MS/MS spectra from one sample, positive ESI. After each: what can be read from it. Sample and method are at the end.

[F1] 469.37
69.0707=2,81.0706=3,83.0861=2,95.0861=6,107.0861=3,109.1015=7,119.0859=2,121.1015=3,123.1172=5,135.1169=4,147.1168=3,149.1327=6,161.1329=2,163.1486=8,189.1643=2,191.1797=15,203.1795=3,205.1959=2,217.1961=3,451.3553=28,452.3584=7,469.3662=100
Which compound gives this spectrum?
Fragments with one fitting formula: 163.1486 C12H19+, 161.1329 C12H17+, 149.1327 C11H17+, 147.1168 C11H15+, 123.1172 C9H15+, 119.0859 C9H11+, 109.1015 C8H13+, 107.0861 C8H11+, 95.0861 C7H11+, 83.0861 C6H11+, 81.0706 C6H9+, 69.0707 C5H9+. No confident formula. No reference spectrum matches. RT = 469 s

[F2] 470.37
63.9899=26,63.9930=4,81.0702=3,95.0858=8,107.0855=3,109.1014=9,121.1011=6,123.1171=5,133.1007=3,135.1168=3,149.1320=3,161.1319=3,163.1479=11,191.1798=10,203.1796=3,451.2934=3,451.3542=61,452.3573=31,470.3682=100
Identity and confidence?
Fragments with one fitting formula: 163.1479 C12H19+, 123.1171 C9H15+, 109.1014 C8H13+, 95.0858 C7H11+, 81.0702 C6H9+. No confident formula. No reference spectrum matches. RT = 470 s

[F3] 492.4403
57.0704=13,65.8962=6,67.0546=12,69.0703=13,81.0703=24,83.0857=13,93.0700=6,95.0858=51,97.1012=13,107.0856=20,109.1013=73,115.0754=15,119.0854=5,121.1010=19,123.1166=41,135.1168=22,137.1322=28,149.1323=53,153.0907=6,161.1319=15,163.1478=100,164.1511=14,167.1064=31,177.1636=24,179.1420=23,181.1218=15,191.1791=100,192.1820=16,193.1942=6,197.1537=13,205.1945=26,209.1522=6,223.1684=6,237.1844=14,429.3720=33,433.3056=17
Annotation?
Fragments with one fitting formula: 149.1323 C11H17+, 137.1322 C10H17+, 123.1166 C9H15+, 119.0854 C9H11+, 115.0754 C6H11O2+, 109.1013 C8H13+, 107.0856 C8H11+, 97.1012 C7H13+, 95.0858 C7H11+, 93.0700 C7H9+, 83.0857 C6H11+, 81.0703 C6H9+, 69.0703 C5H9+, 67.0546 C5H7+, 57.0704 C4H9+. No confident formula. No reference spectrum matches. RT = 470 s

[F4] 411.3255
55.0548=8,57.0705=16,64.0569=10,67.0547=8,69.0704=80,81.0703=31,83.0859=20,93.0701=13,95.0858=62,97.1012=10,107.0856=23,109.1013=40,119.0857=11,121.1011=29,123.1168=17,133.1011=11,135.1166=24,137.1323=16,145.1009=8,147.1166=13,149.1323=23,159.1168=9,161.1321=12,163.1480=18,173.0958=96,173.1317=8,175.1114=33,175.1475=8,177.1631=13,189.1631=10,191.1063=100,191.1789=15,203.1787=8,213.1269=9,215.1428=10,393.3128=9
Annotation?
Fragments with one fitting formula: 163.1480 C12H19+, 159.1168 C12H15+, 149.1323 C11H17+, 147.1166 C11H15+, 137.1323 C10H17+, 133.1011 C10H13+, 123.1168 C9H15+, 119.0857 C9H11+, 109.1013 C8H13+, 107.0856 C8H11+, 97.1012 C7H13+, 95.0858 C7H11+, 93.0701 C7H9+, 83.0859 C6H11+, 81.0703 C6H9+, 69.0704 C5H9+, 67.0547 C5H7+, 57.0705 C4H9+, 55.0548 C4H7+. No confident formula. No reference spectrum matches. RT = 470 s

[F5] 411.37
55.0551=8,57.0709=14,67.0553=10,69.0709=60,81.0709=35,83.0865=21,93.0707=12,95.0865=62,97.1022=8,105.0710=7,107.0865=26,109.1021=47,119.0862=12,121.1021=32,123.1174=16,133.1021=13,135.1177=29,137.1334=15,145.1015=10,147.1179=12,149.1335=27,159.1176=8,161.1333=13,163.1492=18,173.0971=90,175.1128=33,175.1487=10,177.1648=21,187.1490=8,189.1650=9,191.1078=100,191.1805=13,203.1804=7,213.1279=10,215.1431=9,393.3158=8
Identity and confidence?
Fragments with one fitting formula: 161.1333 C12H17+, 159.1176 C12H15+, 145.1015 C11H13+, 137.1334 C10H17+, 133.1021 C10H13+, 123.1174 C9H15+, 119.0862 C9H11+, 93.0707 C7H9+. No confident formula. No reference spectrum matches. RT = 471 s

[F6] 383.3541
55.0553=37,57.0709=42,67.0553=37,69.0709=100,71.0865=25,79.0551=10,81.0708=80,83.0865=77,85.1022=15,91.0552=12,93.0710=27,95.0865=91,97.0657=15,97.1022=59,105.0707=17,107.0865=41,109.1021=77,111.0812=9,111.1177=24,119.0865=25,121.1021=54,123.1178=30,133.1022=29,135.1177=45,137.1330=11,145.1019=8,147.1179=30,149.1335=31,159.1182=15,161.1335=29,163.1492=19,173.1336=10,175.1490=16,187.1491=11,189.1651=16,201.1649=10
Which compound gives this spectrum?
Fragments with one fitting formula: 149.1335 C11H17+, 145.1019 C11H13+, 137.1330 C10H17+, 123.1178 C9H15+, 111.1177 C8H15+, 111.0812 C7H11O+, 105.0707 C8H9+, 79.0551 C6H7+. No confident formula. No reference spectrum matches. RT = 474 s

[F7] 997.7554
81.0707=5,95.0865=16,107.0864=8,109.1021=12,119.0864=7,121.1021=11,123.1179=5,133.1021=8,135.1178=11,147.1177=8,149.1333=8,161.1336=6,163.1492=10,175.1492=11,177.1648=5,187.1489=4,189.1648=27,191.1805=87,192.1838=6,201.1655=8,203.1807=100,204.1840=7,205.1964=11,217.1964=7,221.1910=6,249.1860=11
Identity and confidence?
Fragments with one fitting formula: 163.1492 C12H19+, 149.1333 C11H17+, 147.1177 C11H15+, 133.1021 C10H13+, 119.0864 C9H11+, 107.0864 C8H11+. No confident formula. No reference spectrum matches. RT = 475 s

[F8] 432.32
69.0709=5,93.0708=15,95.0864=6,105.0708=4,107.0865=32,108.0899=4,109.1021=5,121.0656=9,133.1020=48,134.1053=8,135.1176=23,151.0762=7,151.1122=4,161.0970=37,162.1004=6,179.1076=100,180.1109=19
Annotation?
Fragments with one fitting formula: 151.0762 C9H11O2+, 133.1020 C10H13+, 121.0656 C8H9O+, 109.1021 C8H13+. No confident formula. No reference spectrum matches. RT = 475 s

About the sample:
Organism: Euphorbiaceae
Instrument: Q-Exactive Plus
Study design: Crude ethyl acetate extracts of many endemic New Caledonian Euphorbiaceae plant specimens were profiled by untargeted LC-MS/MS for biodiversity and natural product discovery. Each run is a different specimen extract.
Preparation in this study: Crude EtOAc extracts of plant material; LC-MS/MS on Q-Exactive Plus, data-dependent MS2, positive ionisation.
Extract: ethyl acetate
Method: Q-Exactive Plus, ddMS2, positive mode
Setting: New Caledonia
Material: plant crude extract
Study: New Caledonian Euphorbiaceae part2
